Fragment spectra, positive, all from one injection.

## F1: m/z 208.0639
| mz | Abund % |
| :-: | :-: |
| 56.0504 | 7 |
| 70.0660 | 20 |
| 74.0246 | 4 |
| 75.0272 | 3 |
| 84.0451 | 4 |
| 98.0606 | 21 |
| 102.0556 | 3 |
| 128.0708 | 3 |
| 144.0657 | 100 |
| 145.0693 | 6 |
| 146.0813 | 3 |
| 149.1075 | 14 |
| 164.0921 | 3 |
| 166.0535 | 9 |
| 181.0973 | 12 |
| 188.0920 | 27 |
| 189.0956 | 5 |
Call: Tentatively N-Acetylmethionine sulfoxide, CC(=O)NC(CCS(C)=O)C(=O)O (C7H13NO4S, [M+H]+). RT = 2.0 min.
Fragment ions: 56.0504: C3H6N+; 70.0660: C4H8N+; 74.0246: C2H4NO2+; 84.0451: C4H6NO+; 98.0606: C5H8NO+; 144.0657: C6H10NO3+ (CH4OS lost); 166.0535: C5H12NO3S+ (C2H2O lost)
Candidates for C7H13NO4S [M+H]+, with the chance of each: N-Acetylmethionine sulfoxide, CC(=O)NC(CCS(C)=O)C(=O)O 0.61; something else 0.39

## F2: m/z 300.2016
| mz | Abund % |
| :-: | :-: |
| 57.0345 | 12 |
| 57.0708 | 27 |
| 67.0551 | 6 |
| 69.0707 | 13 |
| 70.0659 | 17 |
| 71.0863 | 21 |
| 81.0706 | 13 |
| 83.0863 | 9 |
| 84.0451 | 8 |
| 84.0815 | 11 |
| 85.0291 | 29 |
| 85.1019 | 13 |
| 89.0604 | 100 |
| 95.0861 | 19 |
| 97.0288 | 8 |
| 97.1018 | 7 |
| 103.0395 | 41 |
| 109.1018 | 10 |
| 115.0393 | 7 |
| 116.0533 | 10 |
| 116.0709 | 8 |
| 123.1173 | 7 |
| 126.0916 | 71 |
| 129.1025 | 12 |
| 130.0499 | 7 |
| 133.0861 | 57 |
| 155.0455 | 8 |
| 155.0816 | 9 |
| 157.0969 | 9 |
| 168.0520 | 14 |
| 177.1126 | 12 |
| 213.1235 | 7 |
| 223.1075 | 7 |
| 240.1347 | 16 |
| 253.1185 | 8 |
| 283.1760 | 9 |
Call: Best ion formula, uncertain: C12H30NO7+. The call may need more than this one scan. RT = 2.0 min.
Fragment ions: 57.0345: C3H5O+; 57.0708: C4H9+; 67.0551: C5H7+; 69.0707: C5H9+; 71.0863: C5H11+; 81.0706: C6H9+; 83.0863: C6H11+; 85.0291: C4H5O2+; 85.1019: C6H13+; 89.0604: C4H9O2+; 95.0861: C7H11+; 97.0288: C5H5O2+; 97.1018: C7H13+; 103.0395: C4H7O3+; 109.1018: C8H13+; 115.0393: C5H7O3+; 123.1173: C9H15+; 133.0861: C6H13O3+; 283.1760: C12H27O7+ (NH3 lost)

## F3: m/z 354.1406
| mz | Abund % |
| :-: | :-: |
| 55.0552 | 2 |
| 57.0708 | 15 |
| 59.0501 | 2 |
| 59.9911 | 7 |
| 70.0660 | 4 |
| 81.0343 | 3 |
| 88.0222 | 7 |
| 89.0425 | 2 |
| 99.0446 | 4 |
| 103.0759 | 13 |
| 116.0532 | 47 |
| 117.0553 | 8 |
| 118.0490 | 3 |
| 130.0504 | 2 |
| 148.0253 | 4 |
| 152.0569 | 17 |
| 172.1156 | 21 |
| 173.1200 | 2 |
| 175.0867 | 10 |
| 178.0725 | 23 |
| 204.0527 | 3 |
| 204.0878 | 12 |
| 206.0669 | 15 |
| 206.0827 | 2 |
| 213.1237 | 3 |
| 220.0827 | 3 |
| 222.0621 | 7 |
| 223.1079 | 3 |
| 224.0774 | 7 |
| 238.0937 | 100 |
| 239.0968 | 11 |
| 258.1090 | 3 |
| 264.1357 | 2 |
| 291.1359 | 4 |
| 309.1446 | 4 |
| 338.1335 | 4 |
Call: C14H20N5O6+; most likely C14H19N5O6 as [M+H]+. No structure assigned. RT = 2.0 min.
Fragment ions: 57.0708: C4H9+; 70.0660: C4H8N+; 99.0446: C5H7O2+; 103.0759: C5H11O2+; 152.0569: C5H6N5O+; 175.0867: C10H11N2O+; 222.0621: C8H8N5O3+; 238.0937: C9H12N5O3+
Candidates for C14H19N5O6 [M+H]+, with the chance of each: CC1CC(O)n2c(nc3c(ncn3C3OC(CO)C(O)C3O)c2=O)N1 0.14; something else 0.86

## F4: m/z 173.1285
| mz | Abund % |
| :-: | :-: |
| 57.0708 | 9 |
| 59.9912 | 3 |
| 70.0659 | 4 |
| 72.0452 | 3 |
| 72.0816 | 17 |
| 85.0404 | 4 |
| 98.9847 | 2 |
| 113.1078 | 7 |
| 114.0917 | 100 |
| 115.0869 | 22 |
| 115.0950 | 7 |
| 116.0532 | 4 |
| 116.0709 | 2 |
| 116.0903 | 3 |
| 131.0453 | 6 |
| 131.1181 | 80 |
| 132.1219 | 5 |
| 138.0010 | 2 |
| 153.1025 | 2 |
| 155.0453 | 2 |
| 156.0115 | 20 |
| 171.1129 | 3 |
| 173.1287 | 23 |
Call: [M+H]+ of C8H16N2O2, probably N-(4-acetamidobutyl)acetamide, CC(=O)NCCCCNC(C)=O. RT = 2.0 min.
Fragment ions: 57.0708: C4H9+; 70.0659: C4H8N+; 72.0816: C4H10N+; 85.0404: C3H5N2O+ (C5H12O lost); 113.1078: C6H13N2+ (C2H4O2 lost); 114.0917: C6H12NO+ from *CCCCNC(C)=O; 115.0869: C5H11N2O+ (C3H6O lost); 131.1181: C6H15N2O+ (C2H2O lost); 173.1287: precursor
Candidates for C8H16N2O2 [M+H]+, with the chance of each: N-(4-acetamidobutyl)acetamide, CC(=O)NCCCCNC(C)=O 0.75; something else 0.25

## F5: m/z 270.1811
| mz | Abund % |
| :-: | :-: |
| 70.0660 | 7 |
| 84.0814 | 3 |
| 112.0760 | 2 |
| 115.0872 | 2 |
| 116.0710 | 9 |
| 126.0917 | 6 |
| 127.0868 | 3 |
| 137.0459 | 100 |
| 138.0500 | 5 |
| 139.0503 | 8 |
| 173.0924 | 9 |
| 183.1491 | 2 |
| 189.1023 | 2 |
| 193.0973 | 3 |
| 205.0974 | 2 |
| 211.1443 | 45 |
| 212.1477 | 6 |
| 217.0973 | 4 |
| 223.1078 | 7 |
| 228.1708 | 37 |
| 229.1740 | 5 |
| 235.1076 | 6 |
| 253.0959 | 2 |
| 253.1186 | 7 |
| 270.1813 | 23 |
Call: Losses from the precursor: C2H2O to 228.1708. By mass alone: 173.0924 C7H13N2O3+, 139.0503 C6H7N2O2+, 126.0917 C7H12NO+, 116.0710 C5H10NO2+. RT = 2.0 min

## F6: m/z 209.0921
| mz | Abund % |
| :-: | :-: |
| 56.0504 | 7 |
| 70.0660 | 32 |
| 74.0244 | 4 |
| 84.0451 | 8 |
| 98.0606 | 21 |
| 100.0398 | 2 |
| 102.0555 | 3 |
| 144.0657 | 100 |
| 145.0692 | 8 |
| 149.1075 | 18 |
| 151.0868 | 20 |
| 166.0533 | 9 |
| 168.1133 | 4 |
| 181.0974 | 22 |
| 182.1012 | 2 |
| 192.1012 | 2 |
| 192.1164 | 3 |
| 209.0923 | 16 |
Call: Best ion formula, uncertain: C10H13N2O3+. RT = 2.0 min.
Fragment ions: 56.0504: C3H6N+; 70.0660: C4H8N+; 74.0244: C2H4NO2+; 84.0451: C4H6NO+; 98.0606: C5H8NO+; 144.0657: C6H10NO3+ (C4H3N lost); 151.0868: C8H11N2O+ (C2H2O2 lost); 181.0974: C9H13N2O2+ (CO lost); 209.0923: precursor

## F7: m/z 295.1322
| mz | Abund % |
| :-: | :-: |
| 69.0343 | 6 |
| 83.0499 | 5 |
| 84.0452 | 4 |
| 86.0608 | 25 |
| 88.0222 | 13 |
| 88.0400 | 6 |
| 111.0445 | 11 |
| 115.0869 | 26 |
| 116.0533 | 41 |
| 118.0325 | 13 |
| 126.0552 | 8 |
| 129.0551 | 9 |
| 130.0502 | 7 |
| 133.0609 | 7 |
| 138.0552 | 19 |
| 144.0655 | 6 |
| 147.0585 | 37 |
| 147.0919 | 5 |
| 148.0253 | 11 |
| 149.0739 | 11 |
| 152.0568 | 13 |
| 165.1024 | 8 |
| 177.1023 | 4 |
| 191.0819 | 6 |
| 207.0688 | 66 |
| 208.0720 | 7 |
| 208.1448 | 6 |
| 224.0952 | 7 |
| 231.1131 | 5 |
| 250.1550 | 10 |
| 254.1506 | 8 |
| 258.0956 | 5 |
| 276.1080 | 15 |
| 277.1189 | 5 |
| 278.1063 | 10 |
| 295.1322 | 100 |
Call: Best ion formula, uncertain: C11H23N2O5S+. RT = 2.1 min.
Fragment ions: 69.0343: C4H5O+; 83.0499: C5H7O+; 84.0452: C4H6NO+; 86.0608: C4H8NO+; 88.0222: C3H6NS+; 88.0400: C3H6NO2+; 111.0445: C6H7O2+; 115.0869: C5H11N2O+; 116.0533: C5H10NS+; 118.0325: C4H8NOS+; 126.0552: C6H8NO2+; 129.0551: C6H9O3+; 130.0502: C5H8NO3+; 133.0609: C4H9N2O3+; 138.0552: C7H8NO2+; 144.0655: C6H10NO3+; 147.0585: C5H11N2OS+; 147.0919: C9H11N2+; 148.0253: C4H6NO5+; 149.0739: C5H13N2OS+; 165.1024: C9H13N2O+; 177.1023: C10H13N2O+; 191.0819: C10H11N2O2+; 207.0688: C8H15O4S+ (C3H8N2O lost); 224.0952: C8H18NO4S+ (C3H5NO lost); 278.1063: C11H20NO5S+ (NH3 lost); 295.1322: precursor

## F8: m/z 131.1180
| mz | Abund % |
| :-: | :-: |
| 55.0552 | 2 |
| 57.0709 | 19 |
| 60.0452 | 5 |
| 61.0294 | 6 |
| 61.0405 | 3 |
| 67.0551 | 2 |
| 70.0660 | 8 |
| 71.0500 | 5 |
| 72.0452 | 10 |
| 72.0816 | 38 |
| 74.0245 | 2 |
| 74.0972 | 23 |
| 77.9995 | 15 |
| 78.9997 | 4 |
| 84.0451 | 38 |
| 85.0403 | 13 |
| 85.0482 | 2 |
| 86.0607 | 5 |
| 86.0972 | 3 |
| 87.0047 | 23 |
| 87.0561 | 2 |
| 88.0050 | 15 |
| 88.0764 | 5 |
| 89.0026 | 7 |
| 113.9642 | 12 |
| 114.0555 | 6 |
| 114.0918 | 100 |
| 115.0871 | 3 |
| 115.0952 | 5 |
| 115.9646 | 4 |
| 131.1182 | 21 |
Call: C6H15N2O+; most likely C6H14N2O as [M+H]+. No structure assigned. RT = 2.1 min.
Fragment ions: 57.0709: C4H9+ (C2H6N2O lost); 60.0452: C2H6NO+ (C4H9N lost); 70.0660: C4H8N+ (C2H7NO lost); 71.0500: C4H7O+ (C2H8N2 lost); 72.0452: C3H6NO+ (C3H9N lost); 72.0816: C4H10N+ (C2H5NO lost); 74.0972: C4H12N+ (C2H3NO lost); 86.0607: C4H8NO+ (C2H7N lost); 88.0764: C4H10NO+ (C2H5N lost); 114.0918: C6H12NO+ (NH3 lost); 131.1182: precursor

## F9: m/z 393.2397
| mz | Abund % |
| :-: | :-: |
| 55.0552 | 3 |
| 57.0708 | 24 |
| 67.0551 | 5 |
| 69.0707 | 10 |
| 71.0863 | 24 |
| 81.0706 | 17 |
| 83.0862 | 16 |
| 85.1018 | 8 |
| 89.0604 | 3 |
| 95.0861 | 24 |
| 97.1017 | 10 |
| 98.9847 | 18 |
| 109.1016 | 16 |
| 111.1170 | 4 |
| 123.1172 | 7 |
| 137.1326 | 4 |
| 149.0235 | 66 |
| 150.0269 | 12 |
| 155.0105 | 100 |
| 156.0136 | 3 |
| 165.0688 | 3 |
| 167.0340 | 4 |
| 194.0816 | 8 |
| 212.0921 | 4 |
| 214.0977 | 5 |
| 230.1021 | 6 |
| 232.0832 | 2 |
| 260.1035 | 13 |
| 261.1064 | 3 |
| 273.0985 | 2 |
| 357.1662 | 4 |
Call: C19H38O6P+; most likely C19H37O6P as [M+H]+. No structure assigned. Likely class: Glycerophospholipids. A better scan would help confirm this. RT = 2.1 min.
Fragment ions: 57.0708: C4H9+; 67.0551: C5H7+; 69.0707: C5H9+; 71.0863: C5H11+; 81.0706: C6H9+; 83.0862: C6H11+; 85.1018: C6H13+; 95.0861: C7H11+; 97.1017: C7H13+; 98.9847: H4O4P+; 109.1016: C8H13+; 123.1172: C9H15+; 149.0235: C8H5O3+; 155.0105: C3H8O5P+
Candidates for C19H37O6P [M+H]+, with the chance of each: CPA(16:0/0:0), CCCCCCCCCCCCCCCC(=O)OCC1COP(=O)(O)O1 0.38; something else 0.62

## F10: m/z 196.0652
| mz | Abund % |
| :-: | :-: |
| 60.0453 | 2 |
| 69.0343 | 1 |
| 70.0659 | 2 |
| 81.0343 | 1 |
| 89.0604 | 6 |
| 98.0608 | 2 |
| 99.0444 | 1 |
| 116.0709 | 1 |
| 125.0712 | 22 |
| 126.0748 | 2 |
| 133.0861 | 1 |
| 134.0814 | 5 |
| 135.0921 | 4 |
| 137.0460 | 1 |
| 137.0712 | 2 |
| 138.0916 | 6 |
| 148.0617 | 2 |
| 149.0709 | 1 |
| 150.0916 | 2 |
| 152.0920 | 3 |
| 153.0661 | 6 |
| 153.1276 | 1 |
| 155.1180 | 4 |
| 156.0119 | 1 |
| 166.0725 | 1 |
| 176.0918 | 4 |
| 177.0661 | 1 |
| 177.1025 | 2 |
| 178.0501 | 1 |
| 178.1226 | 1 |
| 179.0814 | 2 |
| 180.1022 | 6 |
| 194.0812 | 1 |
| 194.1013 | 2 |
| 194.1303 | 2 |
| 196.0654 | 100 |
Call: By mass alone: 150.0916 C9H12NO+, 148.0617 C6H6N5+, 137.0712 C7H9N2O+, 135.0921 C8H11N2+, 134.0814 C5H12NO3+, 133.0861 C6H13O3+, 125.0712 C6H9N2O+, 116.0709 C5H10NO2+, 89.0604 C4H9O2+. Often a marker: 89.0604 (polyethylene glycol unit); isomers are possible. RT = 2.1 min

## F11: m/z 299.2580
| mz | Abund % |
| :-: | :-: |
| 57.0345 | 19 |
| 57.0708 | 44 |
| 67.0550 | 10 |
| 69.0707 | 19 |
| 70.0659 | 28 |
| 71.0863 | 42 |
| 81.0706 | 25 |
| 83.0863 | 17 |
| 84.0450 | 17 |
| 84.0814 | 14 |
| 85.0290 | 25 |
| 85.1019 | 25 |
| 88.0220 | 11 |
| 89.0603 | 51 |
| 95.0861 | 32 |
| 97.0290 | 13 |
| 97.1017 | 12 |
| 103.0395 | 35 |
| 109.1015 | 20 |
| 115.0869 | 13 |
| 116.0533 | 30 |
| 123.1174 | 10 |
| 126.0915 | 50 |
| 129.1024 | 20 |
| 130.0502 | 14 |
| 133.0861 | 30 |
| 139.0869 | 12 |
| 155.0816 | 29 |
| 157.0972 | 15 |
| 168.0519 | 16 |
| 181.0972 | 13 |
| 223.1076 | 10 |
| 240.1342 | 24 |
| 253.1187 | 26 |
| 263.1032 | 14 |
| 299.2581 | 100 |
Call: By mass alone: 133.0861 C6H13O3+, 123.1174 C9H15+, 109.1015 C8H13+, 103.0395 C4H7O3+, 97.1017 C7H13+, 97.0290 C5H5O2+, 95.0861 C7H11+, 89.0603 C4H9O2+, 85.1019 C6H13+, 85.0290 C4H5O2+, 84.0814 C5H10N+, 84.0450 C4H6NO+, 81.0706 C6H9+. Often a marker: 133.0861 (polyethylene glycol unit), 89.0603 (polyethylene glycol unit), 84.0814 (lysine or pipecolate immonium); isomers are possible. RT = 2.1 min

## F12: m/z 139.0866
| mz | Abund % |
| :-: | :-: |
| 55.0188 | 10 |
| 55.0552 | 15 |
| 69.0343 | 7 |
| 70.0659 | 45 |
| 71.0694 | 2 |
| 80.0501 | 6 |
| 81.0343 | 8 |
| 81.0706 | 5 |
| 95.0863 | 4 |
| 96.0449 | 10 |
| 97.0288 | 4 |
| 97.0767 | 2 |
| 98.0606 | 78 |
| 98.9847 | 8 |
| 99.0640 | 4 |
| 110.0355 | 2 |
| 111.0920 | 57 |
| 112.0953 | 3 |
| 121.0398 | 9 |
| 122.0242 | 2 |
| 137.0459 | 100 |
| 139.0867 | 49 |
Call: Composition C7H11N2O+; not identified further. RT = 2.2 min.
Fragment ions: 55.0188: C3H3O+ (C4H8N2 lost); 55.0552: C4H7+ (C3H4N2O lost); 69.0343: C4H5O+ (C3H6N2 lost); 70.0659: C4H8N+ (C3H3NO lost); 80.0501: C5H6N+ (C2H5NO lost); 81.0343: C5H5O+ (C2H6N2 lost); 81.0706: C6H9+ (CH2N2O lost); 96.0449: C5H6NO+ (C2H5N lost); 98.0606: C5H8NO+ (C2H3N lost); 111.0920: C6H11N2+ (CO lost); 139.0867: precursor

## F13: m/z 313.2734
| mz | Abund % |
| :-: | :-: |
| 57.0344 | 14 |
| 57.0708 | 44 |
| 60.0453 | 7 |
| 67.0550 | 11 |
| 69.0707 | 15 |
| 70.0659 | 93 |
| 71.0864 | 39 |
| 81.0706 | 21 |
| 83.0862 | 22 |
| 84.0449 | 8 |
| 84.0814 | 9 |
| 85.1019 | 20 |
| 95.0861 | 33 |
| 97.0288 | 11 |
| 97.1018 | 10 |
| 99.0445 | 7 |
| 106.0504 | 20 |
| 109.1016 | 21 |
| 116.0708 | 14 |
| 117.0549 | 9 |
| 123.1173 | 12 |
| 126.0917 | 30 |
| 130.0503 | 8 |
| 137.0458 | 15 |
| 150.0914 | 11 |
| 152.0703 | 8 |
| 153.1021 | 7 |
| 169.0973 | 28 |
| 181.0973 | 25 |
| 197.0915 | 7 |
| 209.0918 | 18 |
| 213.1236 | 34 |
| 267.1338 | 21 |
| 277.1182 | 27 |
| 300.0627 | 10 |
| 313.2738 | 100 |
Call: By mass alone: 123.1173 C9H15+, 117.0549 C5H9O3+, 109.1016 C8H13+, 106.0504 C3H8NO3+, 99.0445 C5H7O2+, 97.1018 C7H13+, 97.0288 C5H5O2+, 95.0861 C7H11+, 85.1019 C6H13+, 84.0814 C5H10N+, 84.0449 C4H6NO+, 83.0862 C6H11+, 81.0706 C6H9+. RT = 2.2 min

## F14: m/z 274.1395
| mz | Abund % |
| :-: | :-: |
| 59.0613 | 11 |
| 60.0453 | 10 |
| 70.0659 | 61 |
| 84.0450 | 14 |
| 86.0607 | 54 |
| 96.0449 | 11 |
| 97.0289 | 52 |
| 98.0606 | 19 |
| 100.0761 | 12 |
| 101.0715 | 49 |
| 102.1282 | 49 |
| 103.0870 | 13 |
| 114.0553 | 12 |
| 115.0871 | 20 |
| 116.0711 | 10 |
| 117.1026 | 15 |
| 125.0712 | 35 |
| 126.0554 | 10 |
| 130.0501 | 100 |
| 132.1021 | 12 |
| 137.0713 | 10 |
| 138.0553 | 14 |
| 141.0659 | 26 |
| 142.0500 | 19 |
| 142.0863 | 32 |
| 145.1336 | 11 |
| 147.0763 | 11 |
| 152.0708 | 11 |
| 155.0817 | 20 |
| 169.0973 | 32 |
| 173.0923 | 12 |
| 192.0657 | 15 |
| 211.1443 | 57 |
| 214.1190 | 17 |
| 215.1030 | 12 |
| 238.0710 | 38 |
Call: C11H20N3O5+; most likely C11H19N3O5 as [M+H]+. No structure assigned. RT = 2.2 min.
Fragment ions: 59.0613: C2H7N2+; 60.0453: C2H6NO+; 70.0659: C4H8N+; 84.0450: C4H6NO+; 86.0607: C4H8NO+; 96.0449: C5H6NO+; 97.0289: C5H5O2+; 98.0606: C5H8NO+; 100.0761: C5H10NO+; 101.0715: C4H9N2O+; 102.1282: C6H16N+; 103.0870: C4H11N2O+; 114.0553: C5H8NO2+; 115.0871: C5H11N2O+; 116.0711: C5H10NO2+; 117.1026: C5H13N2O+; 125.0712: C6H9N2O+; 126.0554: C6H8NO2+; 130.0501: C5H8NO3+; 132.1021: C6H14NO2+; 137.0713: C7H9N2O+; 138.0553: C7H8NO2+; 141.0659: C6H9N2O2+; 142.0500: C6H8NO3+; 142.0863: C7H12NO2+; 145.1336: C7H17N2O+; 147.0763: C5H11N2O3+; 152.0708: C8H10NO2+; 155.0817: C7H11N2O2+; 169.0973: C8H13N2O2+; 173.0923: C7H13N2O3+; 192.0657: C10H10NO3+ (CH10N2O2 lost); 214.1190: C9H16N3O3+ (C2H4O2 lost); 215.1030: C9H15N2O4+ (C2H5NO lost)

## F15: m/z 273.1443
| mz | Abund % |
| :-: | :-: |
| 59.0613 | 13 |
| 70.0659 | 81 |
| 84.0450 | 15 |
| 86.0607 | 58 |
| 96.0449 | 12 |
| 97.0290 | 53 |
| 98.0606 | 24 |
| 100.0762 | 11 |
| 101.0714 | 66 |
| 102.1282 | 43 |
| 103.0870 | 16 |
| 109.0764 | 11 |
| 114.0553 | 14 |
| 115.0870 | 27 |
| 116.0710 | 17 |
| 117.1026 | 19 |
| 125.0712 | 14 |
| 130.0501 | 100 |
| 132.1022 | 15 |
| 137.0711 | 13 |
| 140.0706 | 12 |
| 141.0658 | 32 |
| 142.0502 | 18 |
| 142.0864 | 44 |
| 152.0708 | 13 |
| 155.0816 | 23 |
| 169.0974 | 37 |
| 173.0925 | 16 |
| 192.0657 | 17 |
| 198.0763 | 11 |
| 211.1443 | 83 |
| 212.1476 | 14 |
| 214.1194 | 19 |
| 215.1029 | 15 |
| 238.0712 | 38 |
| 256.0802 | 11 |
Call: Losses from the precursor: C8H13NO5 to 70.0659. By mass alone: 173.0925 C7H13N2O3+, 169.0974 C8H13N2O2+, 155.0816 C7H11N2O2+, 152.0708 C8H10NO2+, 142.0864 C7H12NO2+, 142.0502 C6H8NO3+, 141.0658 C6H9N2O2+, 140.0706 C7H10NO2+, 137.0711 C7H9N2O+, 132.1022 C6H14NO2+, 130.0501 C5H8NO3+, 125.0712 C6H9N2O+, 117.1026 C5H13N2O+, 116.0710 C5H10NO2+, 115.0870 C5H11N2O+, 114.0553 C5H8NO2+, 109.0764 C6H9N2+, 103.0870 C4H11N2O+, 102.1282 C6H16N+, 101.0714 C4H9N2O+, 100.0762 C5H10NO+, 98.0606 C5H8NO+, 97.0290 C5H5O2+, 96.0449 C5H6NO+, 86.0607 C4H8NO+, 84.0450 C4H6NO+. RT = 2.2 min

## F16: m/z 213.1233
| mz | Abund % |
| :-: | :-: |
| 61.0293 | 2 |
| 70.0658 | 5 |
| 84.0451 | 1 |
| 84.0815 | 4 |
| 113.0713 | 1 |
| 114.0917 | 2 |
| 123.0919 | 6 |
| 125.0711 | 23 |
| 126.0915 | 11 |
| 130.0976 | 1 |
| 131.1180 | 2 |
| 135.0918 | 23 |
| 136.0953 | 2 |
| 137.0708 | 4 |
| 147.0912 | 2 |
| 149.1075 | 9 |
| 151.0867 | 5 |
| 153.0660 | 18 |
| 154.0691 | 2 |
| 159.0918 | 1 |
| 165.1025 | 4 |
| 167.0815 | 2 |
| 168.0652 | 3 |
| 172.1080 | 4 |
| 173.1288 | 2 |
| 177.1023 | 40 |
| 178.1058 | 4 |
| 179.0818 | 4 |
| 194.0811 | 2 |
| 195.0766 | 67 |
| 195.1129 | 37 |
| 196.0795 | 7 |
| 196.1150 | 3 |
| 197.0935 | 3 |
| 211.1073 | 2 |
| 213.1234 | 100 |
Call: C10H17N2O3+; most likely C10H16N2O3 as [M+H]+. No structure assigned. RT = 2.2 min.
Fragment ions: 70.0658: C4H8N+; 84.0815: C5H10N+; 123.0919: C7H11N2+ (C3H6O3 lost); 125.0711: C6H9N2O+ (C4H8O2 lost); 126.0915: C7H12NO+ (C3H5NO2 lost); 135.0918: C8H11N2+ (C2H6O3 lost); 137.0708: C7H9N2O+ (C3H8O2 lost); 149.1075: C9H13N2+ (CH2O2 + H2O lost); 151.0867: C8H11N2O+ (C2H6O2 lost); 153.0660: C7H9N2O2+ (C3H8O lost); 165.1025: C9H13N2O+ (CH4O2 lost); 168.0652: C8H10NO3+ (C2H7N lost); 177.1023: C10H13N2O+ (2 H2O lost); 179.0818: C9H11N2O2+ (CH6O lost); 195.1129: C10H15N2O2+ (H2O lost); 197.0935: C9H13N2O3+ (CH4 lost); 213.1234: precursor

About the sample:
Organism or sample type: Streptomyces nojiriensis
Acquired on: Q Exactive HF
Study design: Culture extracts of Streptomyces nojiriensis JCM 3382 were profiled by LC-MS/MS and GNPS molecular networking to detect secondary metabolites such as nojirimycin, tambromycins, setomimycin and linearmycins. The three runs are replicate extracts of one strain with no comparison groups.
Sample: strain: JCM 3382; material: culture extract; genotype: wild type; genome: CP071139
Title: LC-MS/MS analaysis of Streptomyces nojiriensis JCM 3382 for secondary metabolite screening
Keywords: Streptomyces nojiriensis JCM 3382, antibiotics, nojirimycin, biosynthetic gene cluster, secondary metabolism, comparative genomics
Accession: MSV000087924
